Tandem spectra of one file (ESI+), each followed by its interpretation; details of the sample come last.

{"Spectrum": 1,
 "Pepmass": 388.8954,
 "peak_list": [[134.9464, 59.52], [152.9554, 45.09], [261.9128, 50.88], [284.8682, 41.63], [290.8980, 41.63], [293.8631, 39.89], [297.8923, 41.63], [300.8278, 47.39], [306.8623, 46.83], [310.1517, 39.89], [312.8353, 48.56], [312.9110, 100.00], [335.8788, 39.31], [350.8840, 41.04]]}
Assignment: Likely inorganic or metal-containing ion. It comes off at 75 s.

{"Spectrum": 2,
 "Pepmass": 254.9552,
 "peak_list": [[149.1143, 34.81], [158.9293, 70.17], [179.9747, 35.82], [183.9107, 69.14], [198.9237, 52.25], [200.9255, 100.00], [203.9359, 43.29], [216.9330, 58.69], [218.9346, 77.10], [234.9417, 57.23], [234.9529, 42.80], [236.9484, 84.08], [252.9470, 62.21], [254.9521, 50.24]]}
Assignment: Likely inorganic or metal-containing ion. It comes off at 76 s.

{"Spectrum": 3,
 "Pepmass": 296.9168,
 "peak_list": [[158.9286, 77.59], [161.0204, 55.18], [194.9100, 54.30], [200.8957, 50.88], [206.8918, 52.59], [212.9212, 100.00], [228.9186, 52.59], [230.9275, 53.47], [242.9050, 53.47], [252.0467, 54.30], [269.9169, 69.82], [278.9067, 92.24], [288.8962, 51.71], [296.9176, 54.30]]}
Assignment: Likely inorganic or metal-containing ion. It comes off at 77 s.

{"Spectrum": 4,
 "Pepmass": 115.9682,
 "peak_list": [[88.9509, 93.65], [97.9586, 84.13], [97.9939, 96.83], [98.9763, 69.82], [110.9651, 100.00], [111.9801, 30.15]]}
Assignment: Likely inorganic or metal-containing ion. It comes off at 80 s.

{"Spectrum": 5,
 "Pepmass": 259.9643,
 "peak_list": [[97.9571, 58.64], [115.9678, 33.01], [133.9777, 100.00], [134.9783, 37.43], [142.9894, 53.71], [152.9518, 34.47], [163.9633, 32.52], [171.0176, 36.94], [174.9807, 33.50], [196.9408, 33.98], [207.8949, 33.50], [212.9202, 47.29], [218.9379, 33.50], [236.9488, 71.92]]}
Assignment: Likely inorganic or metal-containing ion. It comes off at 82 s.

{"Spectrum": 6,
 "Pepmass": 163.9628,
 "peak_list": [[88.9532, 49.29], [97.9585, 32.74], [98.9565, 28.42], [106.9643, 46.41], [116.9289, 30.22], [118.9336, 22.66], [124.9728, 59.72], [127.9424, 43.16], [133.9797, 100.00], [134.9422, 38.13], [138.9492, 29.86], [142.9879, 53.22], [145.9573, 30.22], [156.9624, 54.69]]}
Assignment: Likely inorganic or metal-containing ion. It comes off at 83 s.

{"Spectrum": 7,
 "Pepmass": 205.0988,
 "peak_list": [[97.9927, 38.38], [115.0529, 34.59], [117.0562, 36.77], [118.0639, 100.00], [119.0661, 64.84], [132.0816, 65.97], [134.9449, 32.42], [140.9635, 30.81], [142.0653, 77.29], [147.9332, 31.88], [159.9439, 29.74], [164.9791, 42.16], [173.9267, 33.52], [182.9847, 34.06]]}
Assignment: Composition C11H13N2O2+; not identified further. Much of the strong signal is not assigned to this ion. It comes off at 83 s.

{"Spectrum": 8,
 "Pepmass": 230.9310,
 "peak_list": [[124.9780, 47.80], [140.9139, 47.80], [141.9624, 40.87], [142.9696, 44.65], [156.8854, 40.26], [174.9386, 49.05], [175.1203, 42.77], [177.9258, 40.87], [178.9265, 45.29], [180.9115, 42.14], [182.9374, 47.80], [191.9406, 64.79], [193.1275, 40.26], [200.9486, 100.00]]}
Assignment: Likely inorganic or metal-containing ion. It comes off at 87 s.

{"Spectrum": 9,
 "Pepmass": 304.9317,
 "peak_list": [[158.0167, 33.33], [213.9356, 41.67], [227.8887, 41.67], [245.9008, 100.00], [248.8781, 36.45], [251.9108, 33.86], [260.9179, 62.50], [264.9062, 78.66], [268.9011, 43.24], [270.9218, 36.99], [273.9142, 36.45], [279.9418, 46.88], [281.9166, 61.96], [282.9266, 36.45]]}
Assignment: Likely inorganic or metal-containing ion. It comes off at 88 s.

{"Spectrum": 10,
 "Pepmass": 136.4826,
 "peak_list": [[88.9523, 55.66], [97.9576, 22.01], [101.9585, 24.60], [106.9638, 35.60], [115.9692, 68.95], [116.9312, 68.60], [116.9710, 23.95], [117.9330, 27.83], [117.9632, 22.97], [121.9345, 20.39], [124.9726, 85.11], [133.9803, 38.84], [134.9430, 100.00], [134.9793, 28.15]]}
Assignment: Likely inorganic or metal-containing ion. It comes off at 88 s.

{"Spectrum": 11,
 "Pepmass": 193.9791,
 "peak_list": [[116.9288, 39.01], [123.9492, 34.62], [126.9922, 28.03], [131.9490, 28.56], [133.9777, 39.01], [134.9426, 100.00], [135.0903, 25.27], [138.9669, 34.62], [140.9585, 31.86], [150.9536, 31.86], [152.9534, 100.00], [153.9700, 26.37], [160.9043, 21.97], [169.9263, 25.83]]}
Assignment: Likely inorganic or metal-containing ion. It comes off at 89 s.

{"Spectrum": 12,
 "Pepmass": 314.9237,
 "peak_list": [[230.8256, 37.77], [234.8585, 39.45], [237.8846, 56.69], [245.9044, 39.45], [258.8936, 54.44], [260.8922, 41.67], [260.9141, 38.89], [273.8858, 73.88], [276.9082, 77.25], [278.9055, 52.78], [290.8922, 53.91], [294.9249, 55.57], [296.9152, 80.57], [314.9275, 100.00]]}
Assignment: Likely inorganic or metal-containing ion. It comes off at 89 s.

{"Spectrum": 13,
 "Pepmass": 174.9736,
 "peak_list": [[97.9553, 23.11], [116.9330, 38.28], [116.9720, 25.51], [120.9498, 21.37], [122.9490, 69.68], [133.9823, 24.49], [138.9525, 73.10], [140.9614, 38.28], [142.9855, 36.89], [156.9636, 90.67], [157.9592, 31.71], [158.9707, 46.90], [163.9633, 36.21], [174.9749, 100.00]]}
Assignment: Likely inorganic or metal-containing ion. It comes off at 91 s.

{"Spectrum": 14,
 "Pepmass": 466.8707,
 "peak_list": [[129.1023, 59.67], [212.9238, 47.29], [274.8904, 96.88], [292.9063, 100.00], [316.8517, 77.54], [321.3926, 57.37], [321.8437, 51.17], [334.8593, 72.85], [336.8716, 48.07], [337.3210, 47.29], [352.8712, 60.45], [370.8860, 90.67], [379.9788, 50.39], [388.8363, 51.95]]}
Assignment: Likely inorganic or metal-containing ion. It comes off at 92 s.

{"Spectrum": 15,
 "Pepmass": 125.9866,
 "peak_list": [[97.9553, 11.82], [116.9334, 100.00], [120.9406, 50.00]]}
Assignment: Likely inorganic or metal-containing ion. This scan alone may not settle the call. It comes off at 94 s.

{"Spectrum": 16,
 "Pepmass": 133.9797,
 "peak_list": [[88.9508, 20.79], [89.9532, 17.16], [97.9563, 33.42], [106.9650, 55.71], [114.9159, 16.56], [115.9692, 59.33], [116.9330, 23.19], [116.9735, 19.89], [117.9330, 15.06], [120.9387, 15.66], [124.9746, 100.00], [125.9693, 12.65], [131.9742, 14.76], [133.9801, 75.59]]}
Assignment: Likely inorganic or metal-containing ion. It comes off at 97 s.

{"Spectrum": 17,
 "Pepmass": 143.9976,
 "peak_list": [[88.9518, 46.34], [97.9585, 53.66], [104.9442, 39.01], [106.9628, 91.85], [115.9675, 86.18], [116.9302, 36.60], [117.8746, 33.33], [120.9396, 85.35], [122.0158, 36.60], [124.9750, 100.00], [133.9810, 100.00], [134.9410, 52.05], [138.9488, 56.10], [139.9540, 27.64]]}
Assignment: Likely inorganic or metal-containing ion. It comes off at 97 s.

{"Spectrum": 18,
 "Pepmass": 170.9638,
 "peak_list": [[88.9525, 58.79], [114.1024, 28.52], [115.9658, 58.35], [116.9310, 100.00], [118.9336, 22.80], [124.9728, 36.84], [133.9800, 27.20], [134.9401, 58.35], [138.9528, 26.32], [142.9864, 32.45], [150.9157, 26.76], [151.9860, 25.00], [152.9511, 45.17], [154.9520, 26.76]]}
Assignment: Likely inorganic or metal-containing ion. It comes off at 98 s.

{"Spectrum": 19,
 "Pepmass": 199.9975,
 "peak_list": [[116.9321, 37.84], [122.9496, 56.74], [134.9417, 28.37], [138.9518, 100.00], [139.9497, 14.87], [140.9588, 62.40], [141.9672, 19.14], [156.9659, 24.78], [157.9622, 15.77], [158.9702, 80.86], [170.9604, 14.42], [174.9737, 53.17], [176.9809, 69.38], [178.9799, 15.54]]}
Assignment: Likely inorganic or metal-containing ion. It comes off at 100 s.

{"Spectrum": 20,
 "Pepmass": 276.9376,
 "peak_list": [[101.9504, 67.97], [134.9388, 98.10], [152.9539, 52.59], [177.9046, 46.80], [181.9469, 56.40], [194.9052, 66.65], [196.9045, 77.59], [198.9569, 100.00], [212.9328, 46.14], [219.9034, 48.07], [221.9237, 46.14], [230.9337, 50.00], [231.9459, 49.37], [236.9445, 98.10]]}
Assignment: Likely inorganic or metal-containing ion. It comes off at 100 s.

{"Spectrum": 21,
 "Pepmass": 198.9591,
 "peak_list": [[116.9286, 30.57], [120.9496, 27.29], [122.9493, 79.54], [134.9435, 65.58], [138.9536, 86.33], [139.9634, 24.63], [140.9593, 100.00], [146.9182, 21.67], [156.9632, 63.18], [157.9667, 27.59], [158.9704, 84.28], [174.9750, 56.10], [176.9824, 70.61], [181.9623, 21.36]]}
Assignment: Likely inorganic or metal-containing ion. It comes off at 101 s.

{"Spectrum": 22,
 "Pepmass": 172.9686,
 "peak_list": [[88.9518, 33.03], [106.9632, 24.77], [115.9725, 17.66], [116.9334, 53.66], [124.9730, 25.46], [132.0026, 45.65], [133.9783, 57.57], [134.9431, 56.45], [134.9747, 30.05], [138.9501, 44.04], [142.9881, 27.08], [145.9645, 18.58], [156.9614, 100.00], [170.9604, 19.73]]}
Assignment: Likely inorganic or metal-containing ion. It comes off at 104 s.

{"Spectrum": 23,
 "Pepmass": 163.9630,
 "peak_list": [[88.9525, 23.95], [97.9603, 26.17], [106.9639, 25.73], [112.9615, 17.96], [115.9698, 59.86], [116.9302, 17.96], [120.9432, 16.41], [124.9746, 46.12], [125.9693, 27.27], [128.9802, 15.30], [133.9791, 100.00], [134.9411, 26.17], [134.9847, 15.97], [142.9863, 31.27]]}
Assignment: Likely inorganic or metal-containing ion. It comes off at 104 s.

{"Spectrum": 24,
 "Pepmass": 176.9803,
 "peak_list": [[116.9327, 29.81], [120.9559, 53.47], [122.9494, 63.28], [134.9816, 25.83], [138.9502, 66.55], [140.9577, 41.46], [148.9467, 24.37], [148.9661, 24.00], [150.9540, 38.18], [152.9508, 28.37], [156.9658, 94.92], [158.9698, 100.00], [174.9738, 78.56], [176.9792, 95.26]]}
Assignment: Likely inorganic or metal-containing ion. It comes off at 104 s.

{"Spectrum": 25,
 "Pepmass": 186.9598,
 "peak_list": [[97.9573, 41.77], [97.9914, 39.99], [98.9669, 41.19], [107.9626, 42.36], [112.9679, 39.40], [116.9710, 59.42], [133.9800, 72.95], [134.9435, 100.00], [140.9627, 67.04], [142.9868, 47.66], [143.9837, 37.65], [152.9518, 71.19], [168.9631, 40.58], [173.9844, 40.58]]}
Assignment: Likely inorganic or metal-containing ion. It comes off at 105 s.

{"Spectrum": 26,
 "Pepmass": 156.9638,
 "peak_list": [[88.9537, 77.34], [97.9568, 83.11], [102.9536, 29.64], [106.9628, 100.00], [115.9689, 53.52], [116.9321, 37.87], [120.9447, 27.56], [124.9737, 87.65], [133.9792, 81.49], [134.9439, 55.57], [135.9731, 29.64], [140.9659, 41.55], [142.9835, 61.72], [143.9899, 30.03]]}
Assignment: Likely inorganic or metal-containing ion. It comes off at 105 s.

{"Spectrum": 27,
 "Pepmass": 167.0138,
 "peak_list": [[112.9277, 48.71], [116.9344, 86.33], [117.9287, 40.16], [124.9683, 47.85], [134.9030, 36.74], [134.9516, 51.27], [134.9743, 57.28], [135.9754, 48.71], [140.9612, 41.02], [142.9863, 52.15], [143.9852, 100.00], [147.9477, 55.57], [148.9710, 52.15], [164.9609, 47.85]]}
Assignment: Likely inorganic or metal-containing ion. It comes off at 108 s.

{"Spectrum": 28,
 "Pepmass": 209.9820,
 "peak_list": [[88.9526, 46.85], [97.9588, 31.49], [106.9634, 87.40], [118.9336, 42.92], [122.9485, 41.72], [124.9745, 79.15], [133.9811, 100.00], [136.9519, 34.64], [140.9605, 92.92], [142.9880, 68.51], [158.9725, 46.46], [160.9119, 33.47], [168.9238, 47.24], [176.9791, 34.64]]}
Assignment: Likely inorganic or metal-containing ion. It comes off at 109 s.

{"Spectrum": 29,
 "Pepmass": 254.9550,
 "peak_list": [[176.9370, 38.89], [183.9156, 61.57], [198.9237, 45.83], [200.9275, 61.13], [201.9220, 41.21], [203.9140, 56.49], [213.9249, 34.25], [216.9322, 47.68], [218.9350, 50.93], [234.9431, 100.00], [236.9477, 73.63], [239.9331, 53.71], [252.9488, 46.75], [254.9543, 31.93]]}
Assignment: Likely inorganic or metal-containing ion. It comes off at 111 s.

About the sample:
Source: Homo sapiens
Acquired on: maXis
Preparation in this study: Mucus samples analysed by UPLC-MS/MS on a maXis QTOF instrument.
Material: sinus mucus
Title: CF sinusitis samples
Tags: cystic fibrosis, sinusitis, sputum
Repository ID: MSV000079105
